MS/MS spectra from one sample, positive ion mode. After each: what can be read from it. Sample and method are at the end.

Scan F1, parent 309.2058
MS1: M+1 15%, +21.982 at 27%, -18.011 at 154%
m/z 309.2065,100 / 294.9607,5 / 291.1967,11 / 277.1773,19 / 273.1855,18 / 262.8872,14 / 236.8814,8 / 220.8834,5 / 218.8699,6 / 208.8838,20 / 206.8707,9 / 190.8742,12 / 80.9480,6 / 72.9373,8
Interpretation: Best ion formula, uncertain: C18H29O4+. Observed at 13.0 min. Energy setting: 32.

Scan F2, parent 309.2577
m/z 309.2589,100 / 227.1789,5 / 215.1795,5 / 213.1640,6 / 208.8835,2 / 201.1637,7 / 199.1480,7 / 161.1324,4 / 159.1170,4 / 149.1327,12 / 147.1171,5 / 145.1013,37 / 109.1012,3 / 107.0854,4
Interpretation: Best ion formula, uncertain: C23H33+. This spectrum alone may not be enough to confirm it. The spectrum may be mixed. Observed at 14.1 min. Energy setting: 32.
Fragment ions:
  m/z 309.2589 C23H33+ precursor
  m/z 227.1789 C17H23+
  m/z 215.1795 C16H23+
  m/z 213.1640 C16H21+
  m/z 201.1637 C15H21+
  m/z 199.1480 C15H19+
  m/z 161.1324 C12H17+
  m/z 159.1170 C12H15+
  m/z 149.1327 C11H17+
  m/z 147.1171 C11H15+
  m/z 145.1013 C11H13+
  m/z 109.1012 C8H13+
  m/z 107.0854 C8H11+

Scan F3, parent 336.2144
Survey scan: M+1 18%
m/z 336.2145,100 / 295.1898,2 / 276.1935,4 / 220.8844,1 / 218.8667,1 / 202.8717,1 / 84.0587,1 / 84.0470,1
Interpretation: Best ion formula, uncertain: C17H31NNaO4+. Observed at 13.9 min. Energy setting: 32.
Fragment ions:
  m/z 336.2145 C17H31NNaO4+ precursor
  m/z 295.1898 C17H27O4+
  m/z 276.1935 C15H27NNaO2+

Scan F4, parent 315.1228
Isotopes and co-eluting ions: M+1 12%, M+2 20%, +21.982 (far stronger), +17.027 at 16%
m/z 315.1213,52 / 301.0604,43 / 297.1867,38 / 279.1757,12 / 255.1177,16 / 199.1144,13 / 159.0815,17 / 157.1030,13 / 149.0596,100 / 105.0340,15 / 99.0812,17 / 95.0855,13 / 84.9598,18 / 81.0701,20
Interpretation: Best ion formula, uncertain: C18H19O5+. Observed at 13.0 min. Energy setting: 32.
Fragment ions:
  m/z 315.1213 C18H19O5+ precursor
  m/z 159.0815 C11H11O+
  m/z 149.0596 C9H9O2+
  m/z 105.0340 C7H5O+
  m/z 99.0812 C6H11O+
  m/z 95.0855 C7H11+
  m/z 81.0701 C6H9+
Ranked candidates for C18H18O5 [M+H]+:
  Diethylene glycol dibenzoate, O=C(OCCOCCOC(=O)c1ccccc1)c1ccccc1, p=16%
  something else, p=84%

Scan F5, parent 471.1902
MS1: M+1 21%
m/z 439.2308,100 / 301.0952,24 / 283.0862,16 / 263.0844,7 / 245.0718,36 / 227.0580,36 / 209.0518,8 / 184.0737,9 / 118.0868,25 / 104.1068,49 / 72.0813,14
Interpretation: By mass alone: 118.0868 C5H12NO2+, 104.1068 C5H14NO+, 72.0813 C4H10N+. Observed at 12.2 min. Energy setting: 32.

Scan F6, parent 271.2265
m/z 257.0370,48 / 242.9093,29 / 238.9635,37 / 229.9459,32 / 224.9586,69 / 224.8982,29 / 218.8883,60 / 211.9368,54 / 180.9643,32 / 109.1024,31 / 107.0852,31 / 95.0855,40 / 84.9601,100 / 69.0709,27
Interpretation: Best ion formula, uncertain: C16H31O3+. A better scan would help confirm this. Much of the strong signal is not assigned to this ion. The spectrum may be mixed. Observed at 13.4 min. Energy setting: 32.

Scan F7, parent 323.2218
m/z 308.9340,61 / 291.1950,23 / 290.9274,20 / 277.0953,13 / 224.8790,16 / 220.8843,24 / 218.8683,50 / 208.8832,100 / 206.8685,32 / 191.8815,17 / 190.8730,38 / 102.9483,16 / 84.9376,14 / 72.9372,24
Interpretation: Best ion formula, uncertain: C19H31O4+. This ion alone may not settle the call. Much of the strong signal is not assigned to this ion. The spectrum may be mixed. Observed at 13.0 min. Energy setting: 32.

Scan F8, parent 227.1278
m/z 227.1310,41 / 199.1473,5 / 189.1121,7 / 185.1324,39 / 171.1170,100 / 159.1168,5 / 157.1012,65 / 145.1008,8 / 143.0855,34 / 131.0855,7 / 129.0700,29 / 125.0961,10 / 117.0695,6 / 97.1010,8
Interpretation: Best ion formula, uncertain: C12H19O4+. This spectrum alone may not be enough to confirm it. The spectrum may be mixed. Observed at 12.2 min. Energy setting: 32.

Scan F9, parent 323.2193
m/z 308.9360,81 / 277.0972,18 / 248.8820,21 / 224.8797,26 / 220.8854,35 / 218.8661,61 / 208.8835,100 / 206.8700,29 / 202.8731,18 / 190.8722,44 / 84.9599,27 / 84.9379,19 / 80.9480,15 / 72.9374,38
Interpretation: The ion is C17H32NaO4+. This ion alone may not settle the call. Much of the strong signal is not assigned to this ion. The spectrum may be mixed. Observed at 13.9 min. Energy setting: 32.

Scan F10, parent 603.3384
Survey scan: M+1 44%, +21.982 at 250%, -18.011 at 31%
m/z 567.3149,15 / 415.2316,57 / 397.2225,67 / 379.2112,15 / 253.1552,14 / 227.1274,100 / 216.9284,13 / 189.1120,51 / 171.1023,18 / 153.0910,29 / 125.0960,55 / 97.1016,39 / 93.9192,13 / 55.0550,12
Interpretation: Best ion formula, uncertain: C30H51O12+. Observed at 13.8 min. Energy setting: 32.
Fragment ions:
  m/z 567.3149 C30H47O10+
  m/z 415.2316 C21H35O8+
  m/z 397.2225 C21H33O7+
  m/z 379.2112 C21H31O6+
  m/z 227.1274 C12H19O4+
  m/z 189.1120 C9H17O4+
  m/z 171.1023 C9H15O3+
  m/z 153.0910 C9H13O2+
  m/z 125.0960 C8H13O+
  m/z 97.1016 C7H13+
  m/z 55.0550 C4H7+

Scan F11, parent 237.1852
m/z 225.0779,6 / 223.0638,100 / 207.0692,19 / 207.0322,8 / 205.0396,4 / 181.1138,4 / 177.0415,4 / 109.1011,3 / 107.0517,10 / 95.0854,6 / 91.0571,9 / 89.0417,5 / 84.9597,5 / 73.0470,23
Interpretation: Reads as siloxane background ion. The spectrum may be mixed. Observed at 13.9 min. Energy setting: 32.

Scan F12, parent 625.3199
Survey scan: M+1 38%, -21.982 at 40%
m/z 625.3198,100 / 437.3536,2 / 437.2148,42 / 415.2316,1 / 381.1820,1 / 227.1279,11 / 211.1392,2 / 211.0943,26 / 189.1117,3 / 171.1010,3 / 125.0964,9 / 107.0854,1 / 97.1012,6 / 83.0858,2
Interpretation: Best ion formula, uncertain: C30H50NaO12+. Observed at 13.8 min. Energy setting: 32.
Fragment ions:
  m/z 625.3198 C30H50NaO12+ precursor
  m/z 437.2148 C21H34NaO8+
  m/z 227.1279 C12H19O4+
  m/z 211.0943 C9H16NaO4+
  m/z 189.1117 C9H17O4+
  m/z 171.1010 C9H15O3+
  m/z 125.0964 C8H13O+
  m/z 97.1012 C7H13+
  m/z 83.0858 C6H11+

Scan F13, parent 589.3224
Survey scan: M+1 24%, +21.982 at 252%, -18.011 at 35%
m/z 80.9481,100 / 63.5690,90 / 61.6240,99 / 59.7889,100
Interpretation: The ion is C29H49O12+. This ion alone may not settle the call. Much of the strong signal is not assigned to this ion. Observed at 13.5 min. Energy setting: 32.

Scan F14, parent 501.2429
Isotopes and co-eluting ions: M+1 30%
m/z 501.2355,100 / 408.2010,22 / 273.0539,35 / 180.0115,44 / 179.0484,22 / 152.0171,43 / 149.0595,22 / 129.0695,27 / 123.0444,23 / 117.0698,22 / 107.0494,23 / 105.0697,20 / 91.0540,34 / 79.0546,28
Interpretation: By mass alone: 129.0695 C10H9+, 123.0444 C7H7O2+, 117.0698 C9H9+, 107.0494 C7H7O+, 105.0697 C8H9+, 91.0540 C7H7+, 79.0546 C6H7+. Observed at 14.0 min. Energy setting: 32.

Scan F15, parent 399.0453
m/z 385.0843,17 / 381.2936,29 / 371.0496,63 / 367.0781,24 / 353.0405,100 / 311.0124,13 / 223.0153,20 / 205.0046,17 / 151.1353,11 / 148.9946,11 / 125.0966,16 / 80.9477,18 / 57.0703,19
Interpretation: Mass differences fit CO to 371.0496, CH2O2 to 353.0405. By mass alone: 125.0966 C8H13O+, 57.0703 C4H9+. Ranked ion formulas (unconfirmed): C10H15N4O11S+ (score 0.10, explains 60%). Observed at 13.8 min. Energy setting: 32.

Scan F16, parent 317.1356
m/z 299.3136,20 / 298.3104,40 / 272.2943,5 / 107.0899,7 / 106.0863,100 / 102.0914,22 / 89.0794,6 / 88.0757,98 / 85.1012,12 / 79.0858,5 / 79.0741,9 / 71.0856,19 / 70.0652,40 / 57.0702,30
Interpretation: By mass alone: 106.0863 C4H12NO2+, 102.0914 C5H12NO+, 88.0757 C4H10NO+, 85.1012 C6H13+, 71.0856 C5H11+, 70.0652 C4H8N+, 57.0702 C4H9+. The spectrum may be mixed. Observed at 13.6 min. Energy setting: 32.

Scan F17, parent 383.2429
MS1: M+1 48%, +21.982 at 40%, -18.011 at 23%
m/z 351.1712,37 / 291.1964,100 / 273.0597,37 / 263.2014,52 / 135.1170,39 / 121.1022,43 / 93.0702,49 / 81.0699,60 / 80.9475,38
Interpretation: Best ion formula, uncertain: C21H35O6+. Observed at 12.6 min. Energy setting: 32.
Fragment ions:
  m/z 291.1964 C18H27O3+
  m/z 263.2014 C17H27O2+
  m/z 135.1170 C10H15+
  m/z 121.1022 C9H13+
  m/z 93.0702 C7H9+
  m/z 81.0699 C6H9+
Ranked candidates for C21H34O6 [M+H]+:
  CC(=O)OCC(C)C1CCC2(C)CCC3(OCCO3)C(C)C2C1OC(C)=O, p=12%
  something else, p=88%

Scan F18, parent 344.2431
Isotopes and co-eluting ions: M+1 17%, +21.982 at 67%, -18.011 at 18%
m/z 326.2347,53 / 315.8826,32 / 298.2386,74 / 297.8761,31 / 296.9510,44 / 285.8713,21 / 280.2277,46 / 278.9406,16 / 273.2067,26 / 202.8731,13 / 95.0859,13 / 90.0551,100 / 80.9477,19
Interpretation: Mass differences fit CH2O2 to 298.2386, CH2O2 + H2O to 280.2277. By mass alone: 95.0859 C7H11+, 90.0551 C3H8NO2+. Observed at 13.4 min. Energy setting: 32.

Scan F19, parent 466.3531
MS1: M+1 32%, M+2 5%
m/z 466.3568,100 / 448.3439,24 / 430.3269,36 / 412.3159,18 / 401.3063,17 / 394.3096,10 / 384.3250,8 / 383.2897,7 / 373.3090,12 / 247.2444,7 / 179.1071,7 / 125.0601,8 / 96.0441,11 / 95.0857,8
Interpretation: Mass differences fit H2O to 448.3439. By mass alone: 125.0601 C7H9O2+, 96.0441 C5H6NO+, 95.0857 C7H11+. Observed at 14.1 min. Energy setting: 32.

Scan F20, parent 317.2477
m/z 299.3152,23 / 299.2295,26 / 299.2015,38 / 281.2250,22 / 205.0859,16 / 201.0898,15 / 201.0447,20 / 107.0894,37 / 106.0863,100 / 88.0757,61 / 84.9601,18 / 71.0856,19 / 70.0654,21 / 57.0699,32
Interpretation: By mass alone: 106.0863 C4H12NO2+, 88.0757 C4H10NO+, 71.0856 C5H11+, 70.0654 C4H8N+, 57.0699 C4H9+. The spectrum may be mixed. Observed at 14.0 min. Energy setting: 32.

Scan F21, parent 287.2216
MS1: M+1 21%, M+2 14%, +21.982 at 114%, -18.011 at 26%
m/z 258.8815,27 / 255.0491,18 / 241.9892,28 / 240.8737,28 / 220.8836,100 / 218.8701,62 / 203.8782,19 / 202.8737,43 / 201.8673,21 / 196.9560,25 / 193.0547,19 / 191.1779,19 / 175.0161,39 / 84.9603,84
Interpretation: Best ion formula, uncertain: C16H31O4+. This ion alone may not settle the call. Much of the strong signal is not assigned to this ion. Observed at 14.1 min. Energy setting: 32.

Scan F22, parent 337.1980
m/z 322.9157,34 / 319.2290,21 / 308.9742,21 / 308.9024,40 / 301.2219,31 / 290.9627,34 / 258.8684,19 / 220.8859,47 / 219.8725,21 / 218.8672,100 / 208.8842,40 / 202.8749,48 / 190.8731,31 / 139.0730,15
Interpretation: Mass differences fit HCl to 301.2219. The spectrum may be mixed. Observed at 12.6 min. Energy setting: 32.

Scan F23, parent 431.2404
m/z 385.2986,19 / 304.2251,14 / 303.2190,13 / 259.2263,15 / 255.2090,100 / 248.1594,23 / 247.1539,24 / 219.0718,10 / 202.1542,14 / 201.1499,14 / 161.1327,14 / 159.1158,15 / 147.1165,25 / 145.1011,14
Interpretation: Best ion formula, uncertain: C23H36NaO6+. The spectrum may be mixed. Observed at 12.7 min. Energy setting: 32.
Fragment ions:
  m/z 259.2263 C15H31O3+
  m/z 247.1539 C12H23O5+
  m/z 161.1327 C12H17+
  m/z 147.1165 C11H15+
  m/z 145.1011 C11H13+

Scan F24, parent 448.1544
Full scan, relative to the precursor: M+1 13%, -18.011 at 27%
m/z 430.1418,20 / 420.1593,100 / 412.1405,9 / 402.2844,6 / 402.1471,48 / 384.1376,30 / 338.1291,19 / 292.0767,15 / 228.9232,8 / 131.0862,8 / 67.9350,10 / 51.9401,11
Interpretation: Mass differences fit CO to 420.1593, CH2O2 + H2O to 384.1376. By mass alone: 131.0862 C10H11+. Observed at 12.2 min. Energy setting: 32.

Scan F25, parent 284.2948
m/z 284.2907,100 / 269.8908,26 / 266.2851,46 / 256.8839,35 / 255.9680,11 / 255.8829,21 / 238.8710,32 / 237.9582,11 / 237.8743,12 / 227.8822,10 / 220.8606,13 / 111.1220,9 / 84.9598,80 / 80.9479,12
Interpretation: Mass differences fit H2O to 266.2851. The spectrum may be mixed. Observed at 13.8 min. Energy setting: 32.

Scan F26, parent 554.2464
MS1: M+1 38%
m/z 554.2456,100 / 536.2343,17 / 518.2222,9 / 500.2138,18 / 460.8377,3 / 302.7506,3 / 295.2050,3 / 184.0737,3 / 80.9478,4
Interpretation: Mass differences fit 3 H2O to 500.2138. Ranked ion formulas (unconfirmed): C23H40NO14+ (score 0.55, explains 74%). The first would be C23H39NO14 as [M+H]+. If C23H40NO14+: main product ions: 536.2343 C23H38NO13+, 518.2222 C23H36NO12+, 500.2138 C23H34NO11+, 295.2050 C21H27O+. Observed at 13.5 min. Energy setting: 32.

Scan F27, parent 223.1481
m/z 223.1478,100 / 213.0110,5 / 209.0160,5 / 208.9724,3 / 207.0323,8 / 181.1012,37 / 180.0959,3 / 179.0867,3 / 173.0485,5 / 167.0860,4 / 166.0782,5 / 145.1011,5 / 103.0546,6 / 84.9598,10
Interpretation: Best ion formula, uncertain: C17H19+. The spectrum may be mixed. Observed at 14.1 min. Energy setting: 32.
Fragment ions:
  m/z 223.1478 C17H19+ precursor
  m/z 181.1012 C14H13+
  m/z 167.0860 C13H11+
  m/z 166.0782 C13H10+•
  m/z 145.1011 C11H13+
  m/z 103.0546 C8H7+

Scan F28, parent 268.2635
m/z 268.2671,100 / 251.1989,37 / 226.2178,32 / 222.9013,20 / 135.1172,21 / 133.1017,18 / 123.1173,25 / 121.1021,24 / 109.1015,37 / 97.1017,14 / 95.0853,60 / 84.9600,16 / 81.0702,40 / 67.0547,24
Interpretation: Mass differences fit C3H6 to 226.2178. Ranked ion formulas (unconfirmed): C17H34NO+ (score 0.62, explains 61%). If C17H34NO+: fragment formulas: 135.1172 C10H15+, 133.1017 C10H13+, 123.1173 C9H15+, 121.1021 C9H13+, 109.1015 C8H13+, 97.1017 C7H13+, 95.0853 C7H11+, 81.0702 C6H9+, 67.0547 C5H7+. The spectrum may be mixed. Observed at 13.5 min. Energy setting: 32.

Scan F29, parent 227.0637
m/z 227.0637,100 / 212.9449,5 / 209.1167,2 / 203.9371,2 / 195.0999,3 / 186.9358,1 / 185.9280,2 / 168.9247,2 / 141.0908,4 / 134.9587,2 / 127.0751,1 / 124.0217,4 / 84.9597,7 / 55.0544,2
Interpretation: Best ion formula, uncertain: C13H11N2S+. This spectrum alone may not be enough to confirm it. The spectrum may be mixed. Observed at 12.8 min. Energy setting: 32.

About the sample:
Instrument: Thermo Q Exactive HF-X Orbitrap
Study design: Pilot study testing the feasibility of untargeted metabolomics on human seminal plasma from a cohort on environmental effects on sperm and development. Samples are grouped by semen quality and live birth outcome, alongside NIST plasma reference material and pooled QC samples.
Run type: pooled QC
Sample: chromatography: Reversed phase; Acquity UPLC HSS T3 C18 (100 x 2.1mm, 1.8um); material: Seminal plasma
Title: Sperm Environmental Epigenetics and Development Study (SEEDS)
